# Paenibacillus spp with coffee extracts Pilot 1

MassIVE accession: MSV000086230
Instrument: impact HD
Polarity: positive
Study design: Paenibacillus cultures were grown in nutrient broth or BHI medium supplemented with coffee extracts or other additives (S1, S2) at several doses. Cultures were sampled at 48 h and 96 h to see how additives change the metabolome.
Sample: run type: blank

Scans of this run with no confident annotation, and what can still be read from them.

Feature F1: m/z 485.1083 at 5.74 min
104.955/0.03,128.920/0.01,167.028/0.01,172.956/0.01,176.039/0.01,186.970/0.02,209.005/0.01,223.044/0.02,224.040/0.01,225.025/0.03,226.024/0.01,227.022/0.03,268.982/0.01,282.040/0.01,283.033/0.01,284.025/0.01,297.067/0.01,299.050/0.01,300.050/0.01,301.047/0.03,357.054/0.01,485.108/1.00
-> Reads as metal adduct ion. Estimated probability 0.58.

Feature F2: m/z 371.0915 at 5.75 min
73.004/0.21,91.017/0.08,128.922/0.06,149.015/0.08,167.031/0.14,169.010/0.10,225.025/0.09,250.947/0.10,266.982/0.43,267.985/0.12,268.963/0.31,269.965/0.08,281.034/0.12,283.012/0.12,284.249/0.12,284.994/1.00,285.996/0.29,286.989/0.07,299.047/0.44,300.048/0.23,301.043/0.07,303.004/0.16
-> Probably not a sample metabolite as such: iron adduct ion, FeC14H23N2O6+. A better scan would help confirm this. Estimated probability 0.73.

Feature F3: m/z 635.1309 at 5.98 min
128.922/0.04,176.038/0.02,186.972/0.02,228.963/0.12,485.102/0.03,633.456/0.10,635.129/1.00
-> Reads as inorganic or metal-containing ion. Estimated probability 0.80.

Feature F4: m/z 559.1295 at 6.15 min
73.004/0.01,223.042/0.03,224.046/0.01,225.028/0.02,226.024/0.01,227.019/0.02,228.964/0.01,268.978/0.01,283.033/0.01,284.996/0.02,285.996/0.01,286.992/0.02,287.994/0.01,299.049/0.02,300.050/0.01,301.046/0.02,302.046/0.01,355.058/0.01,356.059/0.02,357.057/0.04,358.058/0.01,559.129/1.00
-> Candidate ion formulas, none certain: C17H28N4O15P+ (97% of fragment height). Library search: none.

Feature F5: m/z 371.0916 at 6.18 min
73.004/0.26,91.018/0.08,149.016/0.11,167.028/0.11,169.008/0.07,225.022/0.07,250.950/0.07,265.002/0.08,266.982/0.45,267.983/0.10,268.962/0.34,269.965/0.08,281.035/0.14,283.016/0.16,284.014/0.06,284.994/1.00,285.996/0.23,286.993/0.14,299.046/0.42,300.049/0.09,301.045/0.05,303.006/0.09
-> Probably not a sample metabolite as such: iron adduct ion, FeC14H23N2O6+. A better scan would help confirm this. Estimated probability 0.73.

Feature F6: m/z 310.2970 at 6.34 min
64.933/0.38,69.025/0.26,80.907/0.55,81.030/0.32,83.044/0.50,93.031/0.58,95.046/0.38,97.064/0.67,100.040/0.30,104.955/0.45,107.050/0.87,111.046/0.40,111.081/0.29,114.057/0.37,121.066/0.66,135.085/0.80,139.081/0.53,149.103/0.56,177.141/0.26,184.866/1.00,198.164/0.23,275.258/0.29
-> Losses from the precursor: H2O + NH3 to 275.258. No confident formula. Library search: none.

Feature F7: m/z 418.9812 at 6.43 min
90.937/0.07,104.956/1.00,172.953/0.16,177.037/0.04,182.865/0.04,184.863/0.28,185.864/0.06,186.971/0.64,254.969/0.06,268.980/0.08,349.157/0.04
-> Reads as inorganic or metal-containing ion. Estimated probability 0.80.

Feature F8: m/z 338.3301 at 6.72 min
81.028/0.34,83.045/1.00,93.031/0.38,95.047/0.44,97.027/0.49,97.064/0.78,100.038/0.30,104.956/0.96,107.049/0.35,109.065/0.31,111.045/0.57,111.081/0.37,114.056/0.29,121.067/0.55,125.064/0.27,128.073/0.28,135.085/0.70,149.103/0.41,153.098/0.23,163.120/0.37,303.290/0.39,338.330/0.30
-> No confident formula. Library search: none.
